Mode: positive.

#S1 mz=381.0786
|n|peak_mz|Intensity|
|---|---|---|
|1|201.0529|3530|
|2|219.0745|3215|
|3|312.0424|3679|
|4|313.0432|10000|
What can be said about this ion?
Likely inorganic or metal-containing ion. This scan alone may not settle the call. Confidence 0.78. RT 6.5 min. Collision energy 35.

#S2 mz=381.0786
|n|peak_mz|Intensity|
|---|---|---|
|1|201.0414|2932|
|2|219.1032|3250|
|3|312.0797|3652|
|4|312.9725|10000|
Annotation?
Likely inorganic or metal-containing ion. This scan alone may not settle the call. Confidence 0.78. RT 6.5 min. Collision energy 35.

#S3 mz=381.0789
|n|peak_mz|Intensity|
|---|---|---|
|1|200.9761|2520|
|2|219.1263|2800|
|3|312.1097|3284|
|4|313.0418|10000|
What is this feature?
Likely inorganic or metal-containing ion. This scan alone may not settle the call. Confidence 0.78. RT 6.6 min. Collision energy 35.

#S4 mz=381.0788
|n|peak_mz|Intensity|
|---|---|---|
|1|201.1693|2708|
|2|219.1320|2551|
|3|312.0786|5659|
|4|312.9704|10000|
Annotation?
Likely inorganic or metal-containing ion. This scan alone may not settle the call. Confidence 0.78. RT 6.6 min. Collision energy 35.

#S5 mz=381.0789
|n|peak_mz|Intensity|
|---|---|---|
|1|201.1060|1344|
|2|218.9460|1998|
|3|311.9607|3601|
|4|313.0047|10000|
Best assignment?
Likely inorganic or metal-containing ion. This scan alone may not settle the call. Confidence 0.78. RT 6.6 min. Collision energy 35.

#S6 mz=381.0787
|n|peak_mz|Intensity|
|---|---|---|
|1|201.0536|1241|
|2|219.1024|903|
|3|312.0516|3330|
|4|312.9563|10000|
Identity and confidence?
Likely inorganic or metal-containing ion. This scan alone may not settle the call. Confidence 0.78. RT 6.6 min. Collision energy 35.

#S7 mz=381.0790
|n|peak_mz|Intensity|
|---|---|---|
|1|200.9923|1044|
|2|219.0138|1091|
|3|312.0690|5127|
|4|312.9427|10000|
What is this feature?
Likely inorganic or metal-containing ion. This scan alone may not settle the call. Confidence 0.78. RT 6.7 min. Collision energy 35.

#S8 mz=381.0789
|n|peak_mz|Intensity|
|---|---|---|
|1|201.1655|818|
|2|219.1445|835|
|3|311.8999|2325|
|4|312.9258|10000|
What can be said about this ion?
Likely inorganic or metal-containing ion. Confidence 0.65. RT 6.7 min. Collision energy 35.

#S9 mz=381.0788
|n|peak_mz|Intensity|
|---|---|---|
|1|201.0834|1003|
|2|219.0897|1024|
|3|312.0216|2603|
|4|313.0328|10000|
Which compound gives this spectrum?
Likely inorganic or metal-containing ion. This scan alone may not settle the call. Confidence 0.78. RT 6.7 min. Collision energy 35.

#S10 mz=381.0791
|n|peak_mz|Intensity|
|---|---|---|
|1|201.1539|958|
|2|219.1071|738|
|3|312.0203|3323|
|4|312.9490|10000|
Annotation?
Likely inorganic or metal-containing ion. This scan alone may not settle the call. Confidence 0.78. RT 6.8 min. Collision energy 35.

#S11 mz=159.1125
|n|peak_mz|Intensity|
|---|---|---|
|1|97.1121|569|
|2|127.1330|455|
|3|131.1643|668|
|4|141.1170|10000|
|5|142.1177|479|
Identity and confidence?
Composition C7H15N2O2+; not identified further. This scan alone may not settle the call. Much of the strong signal is not assigned to this ion. RT 7.0 min. Collision energy 35.

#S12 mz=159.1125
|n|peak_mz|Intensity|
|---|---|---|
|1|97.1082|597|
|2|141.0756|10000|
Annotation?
Composition C7H15N2O2+; not identified further. This scan alone may not settle the call. Much of the strong signal is not assigned to this ion. RT 7.1 min. Collision energy 35.

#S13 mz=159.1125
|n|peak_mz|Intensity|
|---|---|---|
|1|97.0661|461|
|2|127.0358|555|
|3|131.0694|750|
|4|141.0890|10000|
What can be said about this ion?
Composition C7H15N2O2+; not identified further. This scan alone may not settle the call. Much of the strong signal is not assigned to this ion. RT 7.1 min. Collision energy 35.

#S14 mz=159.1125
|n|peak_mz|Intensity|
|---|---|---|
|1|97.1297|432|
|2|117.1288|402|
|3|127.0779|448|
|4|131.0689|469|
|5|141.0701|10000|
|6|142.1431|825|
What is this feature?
Composition C7H15N2O2+; not identified further. This scan alone may not settle the call. Much of the strong signal is not assigned to this ion. RT 7.1 min. Collision energy 35.

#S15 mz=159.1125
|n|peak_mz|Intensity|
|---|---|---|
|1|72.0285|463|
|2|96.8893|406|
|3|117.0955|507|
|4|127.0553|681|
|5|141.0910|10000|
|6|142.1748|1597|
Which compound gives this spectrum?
Composition C7H15N2O2+; not identified further. This scan alone may not settle the call. Much of the strong signal is not assigned to this ion. RT 7.2 min. Collision energy 35.

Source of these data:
Species named by the depositors: Brassica oleracea var. capitata
Mass spectrometer: LTQ-FT (Thermo Fisher Scientific)
Sample metadata: organism: Brassica oleracea var. capitata; tissue: leaf; cultivar: Satsuki Jouou
Project: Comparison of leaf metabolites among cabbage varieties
